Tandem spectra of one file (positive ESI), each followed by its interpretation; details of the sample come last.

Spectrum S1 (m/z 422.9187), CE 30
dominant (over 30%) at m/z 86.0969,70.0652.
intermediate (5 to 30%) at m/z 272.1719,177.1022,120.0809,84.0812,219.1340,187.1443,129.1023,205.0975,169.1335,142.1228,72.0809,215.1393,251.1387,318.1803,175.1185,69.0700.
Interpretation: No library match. No formula scored well. By mass alone: 129.1023 C6H13N2O+, 120.0809 C8H10N+, 86.0969 C5H12N+, 84.0812 C5H10N+, 70.0652 C4H8N+. Often a marker: 120.0809 (phenylalanine immonium), 86.0969 (leucine or isoleucine immonium), 70.0652 (proline immonium); isomers are possible. The spectrum may be mixed. RT = 7.4 min

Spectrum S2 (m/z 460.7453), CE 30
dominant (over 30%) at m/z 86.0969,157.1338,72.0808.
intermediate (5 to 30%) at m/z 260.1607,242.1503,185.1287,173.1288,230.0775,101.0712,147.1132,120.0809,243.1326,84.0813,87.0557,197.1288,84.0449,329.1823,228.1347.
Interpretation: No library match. No formula scored well. By mass alone: 173.1288 C8H17N2O2+, 157.1338 C8H17N2O+, 101.0712 C4H9N2O+, 86.0969 C5H12N+, 72.0808 C4H10N+. Often a marker: 86.0969 (leucine or isoleucine immonium); isomers are possible. The spectrum may be mixed. RT = 7.2 min

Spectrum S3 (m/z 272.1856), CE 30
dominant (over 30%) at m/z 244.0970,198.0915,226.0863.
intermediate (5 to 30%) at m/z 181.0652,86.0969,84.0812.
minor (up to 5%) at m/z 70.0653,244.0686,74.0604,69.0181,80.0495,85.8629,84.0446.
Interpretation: Tentative composition C14H26NO4+. This spectrum alone may not be enough to confirm it. Much of the strong signal is not assigned to this ion. RT = 7.5 min

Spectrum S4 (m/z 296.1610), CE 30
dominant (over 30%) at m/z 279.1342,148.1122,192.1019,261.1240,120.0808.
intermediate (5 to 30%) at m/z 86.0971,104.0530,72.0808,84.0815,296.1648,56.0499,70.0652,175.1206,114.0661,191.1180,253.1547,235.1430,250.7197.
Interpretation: Likely formula C14H18N2O4 ([M+NH4]+, ion C14H22N3O4+). Confidence 0.74. RT = 7.3 min

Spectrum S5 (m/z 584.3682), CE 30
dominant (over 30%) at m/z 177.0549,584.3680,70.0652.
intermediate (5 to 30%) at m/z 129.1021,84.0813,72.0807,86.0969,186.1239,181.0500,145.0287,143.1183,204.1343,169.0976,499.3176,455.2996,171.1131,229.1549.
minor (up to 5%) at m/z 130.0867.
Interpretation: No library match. No formula scored well. By mass alone: 129.1021 C6H13N2O+, 86.0969 C5H12N+, 84.0813 C5H10N+, 72.0807 C4H10N+, 70.0652 C4H8N+. Often a marker: 86.0969 (leucine or isoleucine immonium), 84.0813 (lysine or pipecolate immonium), 70.0652 (proline immonium); isomers are possible. The spectrum may be mixed. RT = 7.5 min

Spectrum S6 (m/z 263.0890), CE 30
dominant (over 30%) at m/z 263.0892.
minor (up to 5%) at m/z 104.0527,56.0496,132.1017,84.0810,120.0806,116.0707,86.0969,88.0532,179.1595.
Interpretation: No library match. No formula scored well. By mass alone: 132.1017 C6H14NO2+, 120.0806 C8H10N+, 116.0707 C5H10NO2+, 84.0810 C5H10N+, 56.0496 C3H6N+. Often a marker: 120.0806 (phenylalanine immonium), 84.0810 (lysine or pipecolate immonium); isomers are possible. RT = 7.4 min

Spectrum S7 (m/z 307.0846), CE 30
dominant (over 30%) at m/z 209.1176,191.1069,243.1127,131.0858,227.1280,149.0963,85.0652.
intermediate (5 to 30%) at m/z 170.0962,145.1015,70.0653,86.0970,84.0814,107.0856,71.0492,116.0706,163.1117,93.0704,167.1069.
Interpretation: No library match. No formula scored well. Losses from the precursor: SO3 to 227.1280. By mass alone: 170.0962 C12H12N+, 149.0963 C10H13O+, 145.1015 C11H13+, 131.0858 C10H11+, 85.0652 C5H9O+. RT = 6.5 min

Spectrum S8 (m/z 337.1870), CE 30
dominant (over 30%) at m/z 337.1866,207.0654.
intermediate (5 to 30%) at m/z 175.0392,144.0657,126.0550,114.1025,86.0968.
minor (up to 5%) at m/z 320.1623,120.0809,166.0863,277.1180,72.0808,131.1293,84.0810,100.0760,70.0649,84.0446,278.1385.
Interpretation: Likely Sinapoylagmatine, COc1cc(C=CC(=O)NCCCCN=C(N)N)cc(OC)c1O or a close isomer (C16H24N4O4, [M+H]+). Likely class: Cinnamic acids and derivatives. Confidence 0.87. RT = 6.6 min.
Chance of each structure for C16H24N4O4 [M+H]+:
Sinapoylagmatine, COc1cc(C=CC(=O)NCCCCN=C(N)N)cc(OC)c1O (0.16)
not listed (0.84)

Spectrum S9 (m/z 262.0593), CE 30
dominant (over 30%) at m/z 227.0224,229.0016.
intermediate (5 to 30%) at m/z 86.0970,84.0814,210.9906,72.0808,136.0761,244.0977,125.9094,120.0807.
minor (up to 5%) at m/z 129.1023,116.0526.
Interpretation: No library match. Candidate ion formulas, none certain: C6H16NO8S+ (score 0.17, explains 42%). Losses from the precursor: H2O + NH3 to 227.0224. By mass alone: 86.0970 C5H12N+, 72.0808 C4H10N+. RT = 6.8 min

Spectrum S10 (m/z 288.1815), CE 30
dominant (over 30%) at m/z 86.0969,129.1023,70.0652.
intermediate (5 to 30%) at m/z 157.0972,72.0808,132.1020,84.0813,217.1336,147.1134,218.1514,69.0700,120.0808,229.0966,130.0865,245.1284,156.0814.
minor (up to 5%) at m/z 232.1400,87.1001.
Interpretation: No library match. No formula scored well. By mass alone: 132.1020 C6H14NO2+, 129.1023 C6H13N2O+, 86.0969 C5H12N+, 72.0808 C4H10N+, 70.0652 C4H8N+. Often a marker: 86.0969 (leucine or isoleucine immonium), 70.0652 (proline immonium); isomers are possible. The spectrum may be mixed. RT = 6.7 min

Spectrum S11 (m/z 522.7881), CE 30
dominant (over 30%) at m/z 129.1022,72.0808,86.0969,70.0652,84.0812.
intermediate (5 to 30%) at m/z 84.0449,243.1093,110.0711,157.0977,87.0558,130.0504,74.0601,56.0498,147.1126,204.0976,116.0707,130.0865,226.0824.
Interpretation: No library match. No formula scored well. By mass alone: 129.1022 C6H13N2O+, 86.0969 C5H12N+, 84.0812 C5H10N+, 72.0808 C4H10N+, 70.0652 C4H8N+. Often a marker: 86.0969 (leucine or isoleucine immonium), 84.0812 (lysine or pipecolate immonium), 70.0652 (proline immonium); isomers are possible. The spectrum may be mixed. RT = 7.0 min

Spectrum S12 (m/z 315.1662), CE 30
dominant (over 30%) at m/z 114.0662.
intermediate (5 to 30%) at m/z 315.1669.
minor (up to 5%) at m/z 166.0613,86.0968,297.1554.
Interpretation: Likely formula C13H22N4O5 ([M+H]+, ion C13H23N4O5+). Confidence 0.86. RT = 7.5 min

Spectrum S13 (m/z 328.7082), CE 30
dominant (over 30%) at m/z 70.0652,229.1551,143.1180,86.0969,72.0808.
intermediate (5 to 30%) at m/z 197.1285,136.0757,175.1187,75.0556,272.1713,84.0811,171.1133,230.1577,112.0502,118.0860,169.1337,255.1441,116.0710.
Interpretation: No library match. No formula scored well. By mass alone: 86.0969 C5H12N+, 84.0811 C5H10N+, 75.0556 C2H7N2O+, 72.0808 C4H10N+, 70.0652 C4H8N+. Often a marker: 86.0969 (leucine or isoleucine immonium), 70.0652 (proline immonium); isomers are possible. The spectrum may be mixed. RT = 6.8 min

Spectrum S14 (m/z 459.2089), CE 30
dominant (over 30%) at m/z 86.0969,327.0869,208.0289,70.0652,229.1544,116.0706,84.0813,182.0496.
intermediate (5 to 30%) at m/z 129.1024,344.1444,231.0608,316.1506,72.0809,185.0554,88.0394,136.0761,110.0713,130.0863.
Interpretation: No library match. No formula scored well. By mass alone: 129.1024 C6H13N2O+, 116.0706 C5H10NO2+, 86.0969 C5H12N+, 84.0813 C5H10N+, 70.0652 C4H8N+. Often a marker: 86.0969 (leucine or isoleucine immonium), 84.0813 (lysine or pipecolate immonium), 70.0652 (proline immonium); isomers are possible. The spectrum may be mixed. RT = 6.6 min

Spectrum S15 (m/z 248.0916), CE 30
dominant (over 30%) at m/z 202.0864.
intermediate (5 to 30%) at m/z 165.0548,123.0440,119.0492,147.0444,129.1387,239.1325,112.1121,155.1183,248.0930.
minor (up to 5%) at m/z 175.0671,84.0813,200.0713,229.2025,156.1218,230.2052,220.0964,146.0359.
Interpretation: [M+H]+ of C13H13NO4; best candidate, uncertain: 2-(but-2-ynoylamino)-3-(4-hydroxyphenyl)propanoic acid, CC#CC(=O)NC(Cc1ccc(O)cc1)C(=O)O. Confidence 0.54. The spectrum may be mixed. RT = 7.3 min.
Chance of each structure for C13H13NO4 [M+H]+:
2-(but-2-ynoylamino)-3-(4-hydroxyphenyl)propanoic acid, CC#CC(=O)NC(Cc1ccc(O)cc1)C(=O)O (0.54)
not listed (0.46)

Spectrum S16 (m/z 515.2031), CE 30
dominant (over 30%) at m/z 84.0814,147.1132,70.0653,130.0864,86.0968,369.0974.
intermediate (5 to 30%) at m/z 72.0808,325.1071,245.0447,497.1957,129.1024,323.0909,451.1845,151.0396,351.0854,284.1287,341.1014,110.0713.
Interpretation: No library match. Candidate ion formulas, none certain: C26H31N2O9+ (score 0.43, explains 88%). By mass alone: 147.1132 C6H15N2O2+, 130.0864 C6H12NO2+, 86.0968 C5H12N+, 84.0814 C5H10N+, 70.0653 C4H8N+. Often a marker: 86.0968 (leucine or isoleucine immonium), 84.0814 (lysine or pipecolate immonium), 70.0653 (proline immonium); isomers are possible. RT = 7.3 min

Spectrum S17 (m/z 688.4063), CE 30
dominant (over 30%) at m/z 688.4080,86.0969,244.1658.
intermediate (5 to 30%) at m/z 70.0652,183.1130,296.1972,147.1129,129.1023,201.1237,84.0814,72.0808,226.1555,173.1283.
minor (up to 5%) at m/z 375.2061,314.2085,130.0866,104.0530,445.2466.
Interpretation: Tentative composition C31H58N7O8S+. Confidence 0.71. RT = 6.7 min.
Chance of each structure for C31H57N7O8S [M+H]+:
CCC(C)C(NC(=O)C(NC(=O)C(N)C(C)C)C(C)O)C(=O)NC(CCSC)C(=O)N1CCCC1C(=O)NC(CCCCN)C(=O)O (0.21)
not listed (0.79)

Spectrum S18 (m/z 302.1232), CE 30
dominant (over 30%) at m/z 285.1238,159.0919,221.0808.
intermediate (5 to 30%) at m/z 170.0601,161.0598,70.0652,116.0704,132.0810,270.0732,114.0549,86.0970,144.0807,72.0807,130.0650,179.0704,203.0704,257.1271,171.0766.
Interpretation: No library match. No formula scored well. By mass alone: 159.0919 C10H11N2+, 132.0810 C9H10N+, 116.0704 C5H10NO2+, 114.0549 C5H8NO2+, 70.0652 C4H8N+. Often a marker: 159.0919 (tryptophan immonium), 70.0652 (proline immonium); isomers are possible. The spectrum may be mixed. RT = 7.4 min

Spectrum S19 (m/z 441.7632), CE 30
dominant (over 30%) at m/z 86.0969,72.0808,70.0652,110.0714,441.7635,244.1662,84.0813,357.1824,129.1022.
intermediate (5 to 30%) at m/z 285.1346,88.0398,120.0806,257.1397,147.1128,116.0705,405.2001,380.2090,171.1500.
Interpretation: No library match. No formula scored well. By mass alone: 110.0714 C5H8N3+, 86.0969 C5H12N+, 84.0813 C5H10N+, 72.0808 C4H10N+, 70.0652 C4H8N+. Often a marker: 110.0714 (histidine immonium), 86.0969 (leucine or isoleucine immonium), 84.0813 (lysine or pipecolate immonium); isomers are possible. The spectrum may be mixed. RT = 7.1 min

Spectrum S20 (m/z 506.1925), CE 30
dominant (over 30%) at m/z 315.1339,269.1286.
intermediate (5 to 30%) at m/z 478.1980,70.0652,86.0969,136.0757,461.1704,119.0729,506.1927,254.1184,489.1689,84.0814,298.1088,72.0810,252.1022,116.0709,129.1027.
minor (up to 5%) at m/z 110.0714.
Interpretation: Tentative composition C27H28N3O7+. Likely class: Carboxylic acids and derivatives. Confidence 0.76. RT = 6.7 min.
Chance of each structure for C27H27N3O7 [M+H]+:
NC1Cc2ccc(O)c(c2)Oc2ccc(cc2)CC(C(=O)O)NC(=O)C(Cc2ccc(O)cc2)NC1=O (in silico) (0.12)
not listed (0.88)

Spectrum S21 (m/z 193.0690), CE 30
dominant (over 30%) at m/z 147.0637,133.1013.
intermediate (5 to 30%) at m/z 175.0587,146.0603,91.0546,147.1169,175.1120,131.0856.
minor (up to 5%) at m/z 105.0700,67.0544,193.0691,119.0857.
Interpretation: Ion formula C10H10NO3+; adduct and structure open. The selected precursor is its M+1 isotope peak. The spectrum may be mixed. RT = 7.2 min

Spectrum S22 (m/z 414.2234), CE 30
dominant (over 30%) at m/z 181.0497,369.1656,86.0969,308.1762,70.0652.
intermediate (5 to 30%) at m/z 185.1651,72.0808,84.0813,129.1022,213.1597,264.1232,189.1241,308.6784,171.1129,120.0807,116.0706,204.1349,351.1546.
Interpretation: Tentative composition C19H32N3O7+. This ion alone may not settle the call. Confidence 0.76. RT = 7.1 min

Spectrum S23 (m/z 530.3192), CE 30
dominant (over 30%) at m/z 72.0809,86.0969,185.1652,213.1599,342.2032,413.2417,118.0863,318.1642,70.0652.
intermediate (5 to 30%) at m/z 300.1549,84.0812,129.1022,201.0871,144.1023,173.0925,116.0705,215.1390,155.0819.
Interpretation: Likely formula C24H43N5O8 ([M+H]+, ion C24H44N5O8+). Confidence 0.71. RT = 7.4 min

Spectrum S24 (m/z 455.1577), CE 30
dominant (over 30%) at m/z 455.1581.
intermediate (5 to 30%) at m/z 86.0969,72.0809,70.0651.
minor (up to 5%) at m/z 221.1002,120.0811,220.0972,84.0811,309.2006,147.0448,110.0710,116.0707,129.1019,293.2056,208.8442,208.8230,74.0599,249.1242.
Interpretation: Likely formula C22H28N2O6 ([M+K]+, ion C22H28KN2O6+). Likely class: Phenols. This ion alone may not settle the call. Confidence 0.89. RT = 7.6 min

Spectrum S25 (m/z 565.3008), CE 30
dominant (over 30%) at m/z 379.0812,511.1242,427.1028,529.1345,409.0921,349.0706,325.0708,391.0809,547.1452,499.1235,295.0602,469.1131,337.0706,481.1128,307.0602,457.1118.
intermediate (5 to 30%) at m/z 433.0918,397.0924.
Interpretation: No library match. No formula scored well. The spectrum may be mixed. RT = 6.9 min

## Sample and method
Acquired on: Thermo Q Exactive Orbitrap
Study design: Mouse intestinal contents were profiled by untargeted metabolomics to see how enterotoxigenic Bacteroides fragilis and its toxin BFT change the gut metabolome.
Sample: run type: pooled QC; chromatography: Reversed phase; Thermo Hypersil GOLD aQ (100 x 2.1mm,1.9um); material: Feces
Dataset: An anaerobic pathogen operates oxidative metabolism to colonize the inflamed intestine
